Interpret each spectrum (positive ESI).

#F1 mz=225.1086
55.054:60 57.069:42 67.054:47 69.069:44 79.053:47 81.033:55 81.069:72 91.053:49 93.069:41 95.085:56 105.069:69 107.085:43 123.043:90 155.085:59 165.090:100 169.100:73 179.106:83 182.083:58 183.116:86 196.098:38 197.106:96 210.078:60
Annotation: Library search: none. Formula: undetermined. Fragments with one fitting formula: 95.085 C7H11+, 81.069 C6H9+, 69.069 C5H9+, 67.054 C5H7+, 57.069 C4H9+, 55.054 C4H7+. Retention time: 12.5 min.

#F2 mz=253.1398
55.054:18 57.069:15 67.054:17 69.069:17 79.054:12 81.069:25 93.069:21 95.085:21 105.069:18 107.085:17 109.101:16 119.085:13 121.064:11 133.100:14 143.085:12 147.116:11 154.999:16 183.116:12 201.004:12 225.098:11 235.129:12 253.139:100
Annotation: Ion formula probably C12H22NaO4+. This spectrum alone may not be enough to confirm it. Retention time: 12.5 min.
Annotated peaks: 55.054: C4H7+; 57.069: C4H9+; 67.054: C5H7+; 69.069: C5H9+; 79.054: C6H7+; 81.069: C6H9+; 93.069: C7H9+; 95.085: C7H11+; 105.069: C8H9+; 107.085: C8H11+; 109.101: C8H13+; 119.085: C9H11+; 121.064: C8H9O+; 133.100: C10H13+; 143.085: C11H11+; 147.116: C11H15+; 235.129: C12H20NaO3+ (loss of H2O); 253.139: C12H22NaO4+ (precursor)

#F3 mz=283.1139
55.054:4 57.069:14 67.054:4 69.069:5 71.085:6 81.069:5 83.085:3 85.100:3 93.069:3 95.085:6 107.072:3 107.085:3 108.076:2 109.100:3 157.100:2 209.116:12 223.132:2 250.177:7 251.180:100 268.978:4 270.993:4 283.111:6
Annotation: Ion formula probably C12H20NaO6+. This spectrum alone may not be enough to confirm it. Much of the strong signal is not assigned to this ion. Retention time: 12.5 min.

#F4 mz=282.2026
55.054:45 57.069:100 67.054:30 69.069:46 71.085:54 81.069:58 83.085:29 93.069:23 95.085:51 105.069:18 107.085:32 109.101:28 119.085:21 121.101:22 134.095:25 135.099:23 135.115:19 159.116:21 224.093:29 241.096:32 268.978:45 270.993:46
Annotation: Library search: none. Formula: undetermined. Fragments with one fitting formula: 83.085 C6H11+, 81.069 C6H9+, 71.085 C5H11+, 69.069 C5H9+, 67.054 C5H7+, 57.069 C4H9+, 55.054 C4H7+. Retention time: 12.5 min.

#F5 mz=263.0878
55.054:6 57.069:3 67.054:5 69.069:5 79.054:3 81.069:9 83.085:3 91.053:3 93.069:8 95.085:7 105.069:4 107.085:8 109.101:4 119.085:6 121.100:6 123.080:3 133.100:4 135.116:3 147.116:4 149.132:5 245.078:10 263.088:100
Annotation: Likely formula C12H16O5 ([M+Na]+, ion C12H16NaO5+). Retention time: 12.5 min.
Possible structures for C12H16O5 [M+Na]+ (probability): 28% CMPF, CCCc1oc(CCC(=O)O)c(C(=O)O)c1C; 8% 2-carboxyethyl-5-furanpentanoic acid, O=C(O)CCCCc1ccc(CCC(=O)O)o1; 5% CCCC1CC2=C(C(O)O1)C(O)C1OC1C2=O; 59% not listed
Annotated peaks: 55.054: C4H7+; 57.069: C4H9+; 67.054: C5H7+; 69.069: C5H9+; 79.054: C6H7+; 81.069: C6H9+; 83.085: C6H11+; 91.053: C7H7+; 93.069: C7H9+; 95.085: C7H11+; 105.069: C8H9+; 107.085: C8H11+; 109.101: C8H13+; 119.085: C9H11+; 121.100: C9H13+; 123.080: C8H11O+; 133.100: C10H13+; 135.116: C10H15+; 263.088: C12H16NaO5+ (precursor)

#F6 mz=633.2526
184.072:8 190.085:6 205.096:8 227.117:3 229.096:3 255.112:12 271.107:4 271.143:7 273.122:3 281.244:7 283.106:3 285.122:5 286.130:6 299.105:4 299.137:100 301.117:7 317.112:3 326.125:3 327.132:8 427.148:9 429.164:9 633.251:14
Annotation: Ion formula probably C33H37N4O9+. Retention time: 12.5 min.
Annotated peaks: 190.085: C11H12NO2+; 205.096: C11H13N2O2+; 255.112: C15H15N2O2+; 271.143: C16H19N2O2+; 285.122: C16H17N2O3+; 299.137: C17H19N2O3+; 301.117: C16H17N2O4+; 327.132: C18H19N2O4+; 427.148: C22H23N2O7+; 429.164: C22H25N2O7+; 633.251: C33H37N4O9+ (precursor)

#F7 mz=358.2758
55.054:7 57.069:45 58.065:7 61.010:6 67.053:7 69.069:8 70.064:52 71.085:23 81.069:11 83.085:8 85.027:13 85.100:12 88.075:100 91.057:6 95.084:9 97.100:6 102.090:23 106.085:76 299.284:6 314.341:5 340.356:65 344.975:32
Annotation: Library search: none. Formula: undetermined. Fragments with one fitting formula: 106.085 C4H12NO2+, 102.090 C5H12NO+, 97.100 C7H13+, 95.084 C7H11+, 88.075 C4H10NO+, 85.100 C6H13+, 85.027 C4H5O2+, 83.085 C6H11+, 81.069 C6H9+, 71.085 C5H11+, 70.064 C4H8N+, 69.069 C5H9+, 67.053 C5H7+, 58.065 C3H8N+, 57.069 C4H9+, 55.054 C4H7+. Commonly read as 70.064 (proline immonium), though other structures fit. Retention time: 12.5 min.

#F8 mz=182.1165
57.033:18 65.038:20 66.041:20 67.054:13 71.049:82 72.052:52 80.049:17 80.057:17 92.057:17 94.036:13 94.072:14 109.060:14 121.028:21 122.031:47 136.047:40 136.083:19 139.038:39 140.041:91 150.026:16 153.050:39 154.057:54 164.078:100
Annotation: Likely formula C10H15NO2 ([M+H]+, ion C10H16NO2+). Much of the strong signal is not assigned to this ion. Retention time: 12.5 min.

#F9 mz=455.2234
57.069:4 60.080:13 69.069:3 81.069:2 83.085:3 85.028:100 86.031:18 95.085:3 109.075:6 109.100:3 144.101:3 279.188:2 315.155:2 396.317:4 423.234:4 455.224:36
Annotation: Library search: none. Formula: undetermined. Fragments with one fitting formula: 109.075 C6H9N2+, 85.028 C4H5O2+, 60.080 C3H10N+. Commonly read as 85.028 (the acylcarnitine marker), though other structures fit. Retention time: 12.5 min.

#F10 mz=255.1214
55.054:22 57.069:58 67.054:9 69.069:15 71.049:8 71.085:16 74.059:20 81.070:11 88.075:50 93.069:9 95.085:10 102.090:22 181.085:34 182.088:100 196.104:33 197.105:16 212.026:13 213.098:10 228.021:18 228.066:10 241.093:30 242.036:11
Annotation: Ion formula C13H19O5+; adduct and structure open. A better scan would help confirm this. Much of the strong signal is not assigned to this ion. Retention time: 12.6 min.

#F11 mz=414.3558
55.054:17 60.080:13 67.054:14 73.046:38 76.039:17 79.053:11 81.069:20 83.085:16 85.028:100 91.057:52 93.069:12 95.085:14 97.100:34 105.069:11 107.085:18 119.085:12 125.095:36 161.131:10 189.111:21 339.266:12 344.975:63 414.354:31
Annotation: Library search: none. Formula: undetermined. Fragments with one fitting formula: 161.131 C12H17+, 125.095 C8H13O+, 119.085 C9H11+, 107.085 C8H11+, 105.069 C8H9+, 97.100 C7H13+, 95.085 C7H11+, 93.069 C7H9+, 85.028 C4H5O2+, 83.085 C6H11+, 81.069 C6H9+, 79.053 C6H7+, 76.039 C2H6NO2+, 67.054 C5H7+, 60.080 C3H10N+, 55.054 C4H7+. Commonly read as 85.028 (the acylcarnitine marker), though other structures fit. Retention time: 12.5 min.

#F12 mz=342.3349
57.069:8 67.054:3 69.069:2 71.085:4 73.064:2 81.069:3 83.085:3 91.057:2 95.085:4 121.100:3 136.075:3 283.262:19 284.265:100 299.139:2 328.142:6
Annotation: Ion formula C21H44NO2+; adduct and structure open. Much of the strong signal is not assigned to this ion. Retention time: 12.5 min.

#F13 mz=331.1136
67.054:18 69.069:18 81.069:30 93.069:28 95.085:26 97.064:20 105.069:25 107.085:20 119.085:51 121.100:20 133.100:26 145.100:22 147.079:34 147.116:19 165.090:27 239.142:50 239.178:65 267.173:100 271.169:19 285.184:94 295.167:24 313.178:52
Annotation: Ion formula probably C16H20NaO6+. Retention time: 12.5 min.
Annotated peaks: 67.054: C5H7+; 69.069: C5H9+; 81.069: C6H9+; 93.069: C7H9+; 95.085: C7H11+; 97.064: C6H9O+; 105.069: C8H9+; 107.085: C8H11+; 119.085: C9H11+; 121.100: C9H13+; 133.100: C10H13+; 145.100: C11H13+; 147.079: C10H11O+; 147.116: C11H15+; 165.090: C10H13O2+

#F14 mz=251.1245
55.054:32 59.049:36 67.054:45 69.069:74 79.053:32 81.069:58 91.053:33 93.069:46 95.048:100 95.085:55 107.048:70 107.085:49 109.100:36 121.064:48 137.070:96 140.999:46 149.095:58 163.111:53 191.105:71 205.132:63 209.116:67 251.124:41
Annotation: Ion formula probably C12H20NaO4+. This spectrum alone may not be enough to confirm it. Retention time: 12.5 min.
Annotated peaks: 55.054: C4H7+; 59.049: C3H7O+; 67.054: C5H7+; 69.069: C5H9+; 79.053: C6H7+; 81.069: C6H9+; 91.053: C7H7+; 93.069: C7H9+; 95.048: C6H7O+; 95.085: C7H11+; 107.048: C7H7O+; 107.085: C8H11+; 109.100: C8H13+; 121.064: C8H9O+; 149.095: C10H13O+; 163.111: C11H15O+ (loss of CH5NaO3); 191.105: C12H15O2+ (loss of H5NaO2); 209.116: C12H17O3+ (loss of H3NaO); 251.124: C12H20NaO4+ (precursor)

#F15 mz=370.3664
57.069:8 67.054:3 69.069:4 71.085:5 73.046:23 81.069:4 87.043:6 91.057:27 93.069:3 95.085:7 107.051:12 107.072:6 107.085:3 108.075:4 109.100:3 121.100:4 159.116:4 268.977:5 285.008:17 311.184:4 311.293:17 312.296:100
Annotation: Ion formula probably C23H48NO2+. Much of the strong signal is not assigned to this ion. Retention time: 12.5 min.

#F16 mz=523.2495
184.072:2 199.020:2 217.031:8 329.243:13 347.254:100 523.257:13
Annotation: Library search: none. Candidate ion formulas, none certain: C25H40NaO10+ 0.59. Top candidate: [M+Na]+ of C25H40O10. Assuming C25H40NaO10+: assigned ions: 347.254 C20H36NaO3+, 329.243 C20H34NaO2+, 217.031 C6H10NaO7+. Retention time: 12.5 min.

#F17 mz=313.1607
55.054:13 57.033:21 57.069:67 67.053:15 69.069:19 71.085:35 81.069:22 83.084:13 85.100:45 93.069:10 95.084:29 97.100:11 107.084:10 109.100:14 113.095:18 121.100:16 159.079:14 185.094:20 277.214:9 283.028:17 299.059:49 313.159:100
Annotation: Ion formula probably C14H26NaO6+. This spectrum alone may not be enough to confirm it. Retention time: 12.5 min.
Annotated peaks: 55.054: C4H7+; 57.033: C3H5O+; 57.069: C4H9+; 67.053: C5H7+; 69.069: C5H9+; 71.085: C5H11+; 81.069: C6H9+; 83.084: C6H11+; 85.100: C6H13+; 93.069: C7H9+; 95.084: C7H11+; 97.100: C7H13+; 107.084: C8H11+; 109.100: C8H13+; 113.095: C7H13O+; 121.100: C9H13+; 159.079: C11H11O+; 185.094: C13H13O+; 313.159: C14H26NaO6+ (precursor)

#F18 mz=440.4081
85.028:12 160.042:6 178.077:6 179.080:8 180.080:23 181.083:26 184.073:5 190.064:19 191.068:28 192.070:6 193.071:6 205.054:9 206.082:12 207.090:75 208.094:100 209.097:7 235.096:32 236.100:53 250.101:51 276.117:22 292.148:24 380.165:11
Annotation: Ion formula probably C27H54NO3+. A better scan would help confirm this. Much of the strong signal is not assigned to this ion. Retention time: 12.5 min.

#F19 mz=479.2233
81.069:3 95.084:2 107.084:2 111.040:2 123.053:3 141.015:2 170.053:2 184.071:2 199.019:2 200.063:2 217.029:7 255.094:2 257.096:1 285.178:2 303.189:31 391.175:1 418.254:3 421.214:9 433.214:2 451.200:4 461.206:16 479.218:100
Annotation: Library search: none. Formula: undetermined. Fragments with one fitting formula: 95.084 C7H11+, 81.069 C6H9+. Retention time: 12.5 min.

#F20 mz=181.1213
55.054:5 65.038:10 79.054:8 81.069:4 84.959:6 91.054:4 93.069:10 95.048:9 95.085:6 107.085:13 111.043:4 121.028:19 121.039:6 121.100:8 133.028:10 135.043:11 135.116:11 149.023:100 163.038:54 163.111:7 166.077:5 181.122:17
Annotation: Ion formula C11H17O2+; adduct and structure open. A better scan would help confirm this. Much of the strong signal is not assigned to this ion. Retention time: 12.5 min.

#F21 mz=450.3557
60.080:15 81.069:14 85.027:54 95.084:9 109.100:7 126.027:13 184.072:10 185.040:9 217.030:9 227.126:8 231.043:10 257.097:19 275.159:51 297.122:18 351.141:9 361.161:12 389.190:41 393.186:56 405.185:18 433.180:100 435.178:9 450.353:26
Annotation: Ion formula probably C27H48NO4+. A better scan would help confirm this. Much of the strong signal is not assigned to this ion. Retention time: 12.5 min.

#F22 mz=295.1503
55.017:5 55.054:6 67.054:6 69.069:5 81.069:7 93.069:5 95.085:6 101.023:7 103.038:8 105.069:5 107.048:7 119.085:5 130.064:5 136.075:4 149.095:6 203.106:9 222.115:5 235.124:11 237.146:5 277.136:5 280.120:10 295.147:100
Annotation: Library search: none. Formula: undetermined. Fragments with one fitting formula: 136.075 C8H10NO+, 119.085 C9H11+, 105.069 C8H9+, 103.038 C4H7O3+, 101.023 C4H5O3+, 95.085 C7H11+, 93.069 C7H9+, 81.069 C6H9+, 69.069 C5H9+, 67.054 C5H7+, 55.054 C4H7+, 55.017 C3H3O+. Commonly read as 136.075 (tyrosine immonium), though other structures fit. Retention time: 12.5 min.

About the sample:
Sample origin: Homo sapiens
MS platform: Orbitrap Fusion Lumos
This injection: extract: cold ethanol protein precipitation; material: plasma (NIST RM 8231 suite); method: C18 HSS T3, positive mode; group: suite 1 material A
Study: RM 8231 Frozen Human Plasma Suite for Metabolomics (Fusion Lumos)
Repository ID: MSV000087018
